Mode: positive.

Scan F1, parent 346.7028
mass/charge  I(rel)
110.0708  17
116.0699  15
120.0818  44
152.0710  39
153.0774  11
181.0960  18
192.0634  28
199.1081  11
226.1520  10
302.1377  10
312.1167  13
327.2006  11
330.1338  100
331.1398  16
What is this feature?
By mass alone: 116.0699 C5H10NO2+, 110.0708 C5H8N3+. Often a marker: 110.0708 (histidine immonium); isomers are possible. Formula: undetermined. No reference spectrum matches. Observed at 188 s.

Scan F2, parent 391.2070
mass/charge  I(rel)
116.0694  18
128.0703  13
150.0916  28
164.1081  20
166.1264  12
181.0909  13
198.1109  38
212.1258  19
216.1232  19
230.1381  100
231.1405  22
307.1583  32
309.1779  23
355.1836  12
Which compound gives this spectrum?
By mass alone: 150.0916 C9H12NO+, 128.0703 C6H10NO2+. Formula: undetermined. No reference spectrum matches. Observed at 163 s.

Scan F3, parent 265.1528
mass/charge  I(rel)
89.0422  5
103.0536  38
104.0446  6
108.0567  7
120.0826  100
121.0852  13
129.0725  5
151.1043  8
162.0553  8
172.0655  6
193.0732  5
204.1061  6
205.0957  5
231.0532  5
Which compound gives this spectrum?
Ion formula C14H21N2O3+; adduct and structure open. This scan alone may not settle the call. Some main peaks are unassigned, so the spectrum may be mixed. Observed at 166 s.

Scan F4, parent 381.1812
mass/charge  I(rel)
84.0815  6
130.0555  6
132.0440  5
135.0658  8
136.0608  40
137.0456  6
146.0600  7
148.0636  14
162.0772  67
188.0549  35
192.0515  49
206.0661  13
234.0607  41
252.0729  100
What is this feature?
By mass alone: 162.0772 C7H8N5+, 137.0456 C5H5N4O+. Formula: undetermined. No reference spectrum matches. Observed at 143 s.

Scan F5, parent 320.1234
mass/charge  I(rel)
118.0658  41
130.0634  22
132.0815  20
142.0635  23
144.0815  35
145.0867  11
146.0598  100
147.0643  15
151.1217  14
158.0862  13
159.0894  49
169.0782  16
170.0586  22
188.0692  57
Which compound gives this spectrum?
C15H18N3O5+; most likely C15H17N3O5 as [M+H]+. No structure assigned. This scan alone may not settle the call. Estimated probability 0.83. Observed at 178 s.
Annotated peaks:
  188.0692 C11H10NO2+
  170.0586 C11H8NO+
  151.1217 C9H15N2+
  146.0598 C9H8NO+
Ranked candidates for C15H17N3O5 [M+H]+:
  O=C(CCC(=O)NC(Cc1c[nH]c2ccccc12)C(=O)O)NO 0.17
  NC(CC(=O)NC(Cc1c[nH]c2ccccc12)C(=O)O)C(=O)O 0.07
  Tryptophyl-Aspartate, NC(Cc1c[nH]c2ccccc12)C(=O)NC(CC(=O)O)C(=O)O 0.06
  aspartyltryptophan, NC(CC(=O)O)C(=O)NC(Cc1c[nH]c2ccccc12)C(=O)O 0.05
  COC(=O)NCC(=O)NC(Cc1c[nH]c2ccccc12)C(=O)O 0.03
  none of these 0.62

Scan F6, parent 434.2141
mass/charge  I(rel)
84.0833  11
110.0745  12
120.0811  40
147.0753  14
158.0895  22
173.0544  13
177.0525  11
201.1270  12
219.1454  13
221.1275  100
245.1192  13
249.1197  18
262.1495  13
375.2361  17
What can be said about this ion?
By mass alone: 173.0544 C6H9N2O4+, 147.0753 C5H11N2O3+, 120.0811 C8H10N+. Often a marker: 120.0811 (phenylalanine immonium); isomers are possible. Formula: undetermined. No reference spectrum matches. Observed at 190 s.

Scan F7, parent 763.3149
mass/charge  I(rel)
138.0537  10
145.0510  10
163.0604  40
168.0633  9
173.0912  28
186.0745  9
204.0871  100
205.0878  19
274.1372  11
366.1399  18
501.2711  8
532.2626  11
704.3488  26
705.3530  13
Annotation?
By mass alone: 173.0912 C7H13N2O3+. Formula: undetermined. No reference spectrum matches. Observed at 151 s.

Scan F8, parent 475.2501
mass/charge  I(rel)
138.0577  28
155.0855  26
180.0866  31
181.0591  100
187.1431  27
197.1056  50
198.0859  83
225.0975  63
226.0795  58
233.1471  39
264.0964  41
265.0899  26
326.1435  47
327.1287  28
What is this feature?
By mass alone: 155.0855 C12H11+. Formula: undetermined. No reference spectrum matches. Observed at 149 s.

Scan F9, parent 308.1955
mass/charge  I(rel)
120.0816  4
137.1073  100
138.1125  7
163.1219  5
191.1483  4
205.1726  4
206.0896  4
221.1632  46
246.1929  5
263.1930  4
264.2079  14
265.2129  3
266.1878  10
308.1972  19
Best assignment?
C16H26N3O3+; most likely C16H25N3O3 as [M+H]+. No structure assigned. This scan alone may not settle the call. Estimated probability 0.75. Observed at 153 s.
Annotated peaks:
  308.1972 C16H26N3O3+ (precursor)
  163.1219 C10H15N2+
  137.1073 C8H13N2+

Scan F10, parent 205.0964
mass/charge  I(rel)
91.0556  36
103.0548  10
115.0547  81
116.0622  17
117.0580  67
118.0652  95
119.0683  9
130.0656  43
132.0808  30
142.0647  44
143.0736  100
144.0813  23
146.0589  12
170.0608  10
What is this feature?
Tentative composition C11H13N2O2+. This scan alone may not settle the call. Estimated probability 0.86. Observed at 143 s.
Annotated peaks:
  146.0589 C9H8NO+
  144.0813 C10H10N+
  142.0647 C10H8N+
  132.0808 C9H10N+
  130.0656 C9H8N+
  118.0652 C8H8N+
  117.0580 C8H7N+•
  116.0622 C9H8+•
  115.0547 C9H7+
  103.0548 C8H7+

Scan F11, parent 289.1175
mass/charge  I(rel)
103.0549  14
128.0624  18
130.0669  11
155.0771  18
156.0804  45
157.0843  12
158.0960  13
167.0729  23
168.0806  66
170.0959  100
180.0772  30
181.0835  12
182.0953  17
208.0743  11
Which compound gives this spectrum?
C15H17N2O4+; most likely C15H16N2O4 as [M+H]+. No structure assigned. Estimated probability 0.78. Observed at 191 s.
Annotated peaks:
  208.0743 C14H10NO+
  182.0953 C13H12N+
  180.0772 C10H12O3+•
  170.0959 C12H12N+
  168.0806 C12H10N+
  167.0729 C12H9N+•
  158.0960 C11H12N+
  156.0804 C11H10N+
  128.0624 C10H8+•
  103.0549 C8H7+
Ranked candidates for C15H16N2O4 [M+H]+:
  O=C(O)CCC1NC(C(=O)O)Cc2c1[nH]c1ccccc21 0.26
  none of these 0.74

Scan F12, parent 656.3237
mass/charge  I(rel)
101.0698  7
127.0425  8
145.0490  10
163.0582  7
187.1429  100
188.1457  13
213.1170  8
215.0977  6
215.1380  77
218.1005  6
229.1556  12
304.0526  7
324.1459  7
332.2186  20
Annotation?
Precursor loses C12H20O10 to 332.2186. Formula: undetermined. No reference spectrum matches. Observed at 156 s.

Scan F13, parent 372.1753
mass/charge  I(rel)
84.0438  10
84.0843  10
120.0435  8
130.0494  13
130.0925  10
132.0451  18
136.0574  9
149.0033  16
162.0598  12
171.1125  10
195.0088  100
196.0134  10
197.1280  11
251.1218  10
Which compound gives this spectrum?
By mass alone: 171.1125 C8H15N2O2+, 130.0494 C5H8NO3+, 84.0438 C4H6NO+. Formula: undetermined. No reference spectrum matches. Observed at 173 s.

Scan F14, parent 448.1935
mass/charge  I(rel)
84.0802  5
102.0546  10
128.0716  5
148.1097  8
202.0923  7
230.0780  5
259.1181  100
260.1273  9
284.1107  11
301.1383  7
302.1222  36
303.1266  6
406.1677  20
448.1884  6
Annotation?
[M+H]+ of C19H25N7O6; best candidate, uncertain: NC1=NC2NCC(CNc3ccc(C(=O)NC(CCC(=O)O)C(=O)O)cc3)NC2C(=O)N1. Class: Carboxylic acids and derivatives. Estimated probability 0.54. Observed at 174 s.
Annotated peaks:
  448.1884 C19H26N7O6+ (precursor)
  302.1222 C11H18N4O6+•
  301.1383 C13H21N2O6+
  260.1273 C15H18NO3+
  230.0780 C9H8N7O+
  202.0923 C6H12N5O3+
  102.0546 C4H8NO2+
  84.0802 C5H10N+
Ranked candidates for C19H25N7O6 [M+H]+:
  NC1=NC2NCC(CNc3ccc(C(=O)NC(CCC(=O)O)C(=O)O)cc3)NC2C(=O)N1 0.54
  none of these 0.46

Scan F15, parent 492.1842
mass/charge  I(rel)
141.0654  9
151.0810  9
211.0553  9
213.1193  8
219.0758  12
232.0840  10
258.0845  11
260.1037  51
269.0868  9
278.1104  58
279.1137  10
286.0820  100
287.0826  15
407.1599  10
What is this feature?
By mass alone: 141.0654 C6H9N2O2+. Formula: undetermined. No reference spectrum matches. Observed at 155 s.

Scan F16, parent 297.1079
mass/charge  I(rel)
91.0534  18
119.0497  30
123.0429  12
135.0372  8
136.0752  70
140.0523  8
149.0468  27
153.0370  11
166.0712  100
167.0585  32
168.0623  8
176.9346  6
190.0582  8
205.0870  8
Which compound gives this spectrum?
By mass alone: 136.0752 C8H10NO+, 91.0534 C7H7+. Often a marker: 136.0752 (tyrosine immonium), 91.0534 (benzyl or tropylium); isomers are possible. Formula: undetermined. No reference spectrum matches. Observed at 62 s.

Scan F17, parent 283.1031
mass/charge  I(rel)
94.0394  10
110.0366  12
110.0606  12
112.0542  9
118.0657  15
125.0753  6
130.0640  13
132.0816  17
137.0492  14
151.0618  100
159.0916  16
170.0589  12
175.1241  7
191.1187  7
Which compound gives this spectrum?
C11H15N4O5+; most likely C11H14N4O5 as [M+H]+. No structure assigned. Estimated probability 0.80. Observed at 82 s.
Annotated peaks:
  170.0589 C9H6N4+•
  159.0916 C10H11N2+
  151.0618 C6H7N4O+
  130.0640 C9H8N+
  118.0657 C8H8N+
  110.0606 C6H8NO+
  110.0366 C6H6O2+•
  94.0394 C4H4N3+
Ranked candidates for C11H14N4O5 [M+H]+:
  1-Methylinosine, Cn1cnc2c(ncn2C2OC(CO)C(O)C2O)c1=O 0.21
  none of these 0.79

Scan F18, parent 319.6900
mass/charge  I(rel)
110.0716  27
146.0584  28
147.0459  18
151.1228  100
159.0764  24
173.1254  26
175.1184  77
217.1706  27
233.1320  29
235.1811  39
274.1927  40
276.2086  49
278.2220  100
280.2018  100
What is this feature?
Formula: undetermined. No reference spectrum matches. Observed at 173 s.

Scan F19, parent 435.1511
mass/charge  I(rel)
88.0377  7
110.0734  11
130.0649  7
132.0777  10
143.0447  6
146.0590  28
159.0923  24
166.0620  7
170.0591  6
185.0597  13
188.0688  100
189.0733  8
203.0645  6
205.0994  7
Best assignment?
By mass alone: 143.0447 C5H7N2O3+, 130.0649 C9H8N+. Formula: undetermined. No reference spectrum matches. Observed at 183 s.

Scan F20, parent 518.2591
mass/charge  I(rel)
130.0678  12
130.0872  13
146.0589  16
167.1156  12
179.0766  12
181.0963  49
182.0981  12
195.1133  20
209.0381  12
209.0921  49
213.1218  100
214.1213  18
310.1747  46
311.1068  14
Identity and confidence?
Formula: undetermined. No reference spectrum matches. Observed at 174 s.

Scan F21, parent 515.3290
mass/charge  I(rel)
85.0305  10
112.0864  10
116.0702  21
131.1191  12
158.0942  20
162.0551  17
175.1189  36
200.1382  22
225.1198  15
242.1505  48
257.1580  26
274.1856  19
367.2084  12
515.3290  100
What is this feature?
By mass alone: 116.0702 C5H10NO2+, 112.0864 C5H10N3+. Formula: undetermined. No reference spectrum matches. Observed at 155 s.

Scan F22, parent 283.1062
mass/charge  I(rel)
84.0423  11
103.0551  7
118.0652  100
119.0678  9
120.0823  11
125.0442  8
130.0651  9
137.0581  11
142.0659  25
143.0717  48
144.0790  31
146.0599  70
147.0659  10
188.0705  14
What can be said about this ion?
By mass alone: 130.0651 C9H8N+, 118.0652 C8H8N+. Formula: undetermined. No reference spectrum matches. Observed at 188 s.

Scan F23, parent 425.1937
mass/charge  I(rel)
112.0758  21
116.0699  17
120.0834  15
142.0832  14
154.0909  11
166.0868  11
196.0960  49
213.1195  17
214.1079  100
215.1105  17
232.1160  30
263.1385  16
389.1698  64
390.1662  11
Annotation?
By mass alone: 116.0699 C5H10NO2+, 112.0758 C6H10NO+. Formula: undetermined. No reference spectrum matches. Observed at 161 s.

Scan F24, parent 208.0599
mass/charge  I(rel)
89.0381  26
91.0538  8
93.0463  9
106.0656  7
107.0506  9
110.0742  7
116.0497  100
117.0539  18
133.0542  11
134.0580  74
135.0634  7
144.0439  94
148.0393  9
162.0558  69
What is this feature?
Tentative composition C10H10NO4+. This spectrum alone may not be enough to confirm it. Estimated probability 0.82. Observed at 169 s.
Annotated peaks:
  148.0393 C8H6NO2+
  144.0439 C9H6NO+
  116.0497 C8H6N+
  106.0656 C7H8N+
  91.0538 C7H7+
  89.0381 C7H5+
Ranked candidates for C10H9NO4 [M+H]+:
  2-(7-hydroxy-2-oxo-1,3-dihydroindol-3-yl)acetic acid, O=C(O)CC1C(=O)Nc2c(O)cccc21 0.10
  2-(6-hydroxy-2-oxo-1,3-dihydroindol-3-yl)acetic acid, O=C(O)CC1C(=O)Nc2cc(O)ccc21 0.03
  none of these 0.87

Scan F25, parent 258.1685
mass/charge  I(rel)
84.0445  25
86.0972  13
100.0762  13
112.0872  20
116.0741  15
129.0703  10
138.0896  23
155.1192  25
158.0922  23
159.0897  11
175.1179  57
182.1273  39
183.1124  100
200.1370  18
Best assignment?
By mass alone: 84.0445 C4H6NO+. Often a marker: 84.0445 (glutamate or glutamine fragment); isomers are possible. Formula: undetermined. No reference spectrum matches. Observed at 152 s.

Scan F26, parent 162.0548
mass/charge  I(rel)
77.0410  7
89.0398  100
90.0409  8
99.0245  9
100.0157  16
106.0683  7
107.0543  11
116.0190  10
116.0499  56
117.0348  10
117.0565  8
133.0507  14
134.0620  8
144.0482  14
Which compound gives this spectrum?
Ion formula C9H8NO2+; adduct and structure open. May be an in-source fragment. Observed at 171 s.

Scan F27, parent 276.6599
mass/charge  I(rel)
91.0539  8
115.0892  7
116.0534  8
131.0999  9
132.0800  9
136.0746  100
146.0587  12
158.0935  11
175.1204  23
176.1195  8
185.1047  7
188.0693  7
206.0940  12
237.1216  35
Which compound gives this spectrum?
Formula: undetermined. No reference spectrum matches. Observed at 164 s.

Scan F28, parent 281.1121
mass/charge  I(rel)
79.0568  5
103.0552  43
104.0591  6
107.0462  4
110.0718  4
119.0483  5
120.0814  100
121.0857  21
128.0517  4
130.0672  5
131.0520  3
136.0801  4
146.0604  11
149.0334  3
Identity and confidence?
C13H17N2O5+; most likely C13H16N2O5 as [M+H]+. No structure assigned. This scan alone may not settle the call. Estimated probability 0.86. Observed at 142 s.
Annotated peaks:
  146.0604 C9H8NO+
  120.0814 C8H10N+
  119.0483 C8H7O+
Ranked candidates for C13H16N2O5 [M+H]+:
  H-phe-asp-oh, NC(Cc1ccccc1)C(=O)NC(CC(=O)O)C(=O)O 0.33
  Asp-Phe, NC(CC(=O)O)C(=O)NC(Cc1ccccc1)C(=O)O 0.11
  none of these 0.56

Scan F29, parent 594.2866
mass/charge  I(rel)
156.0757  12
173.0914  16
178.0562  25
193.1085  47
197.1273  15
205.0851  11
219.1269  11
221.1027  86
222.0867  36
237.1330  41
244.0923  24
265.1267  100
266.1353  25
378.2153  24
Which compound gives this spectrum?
By mass alone: 173.0914 C7H13N2O3+, 156.0757 C6H10N3O2+. Formula: undetermined. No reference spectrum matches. Observed at 176 s.

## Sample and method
Sample origin: Mus musculus
Acquired on: maXis
Preparation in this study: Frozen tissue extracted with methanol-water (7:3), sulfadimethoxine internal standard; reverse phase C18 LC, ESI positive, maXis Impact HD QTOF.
Extract: methanol-water (7:3)
Background: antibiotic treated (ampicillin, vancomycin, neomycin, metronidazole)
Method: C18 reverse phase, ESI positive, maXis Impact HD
Treatment: gavage of Glycocholic acid
Material: caecum
Health: healthy
Study: Antibiotic Mice All Tissue
Accession: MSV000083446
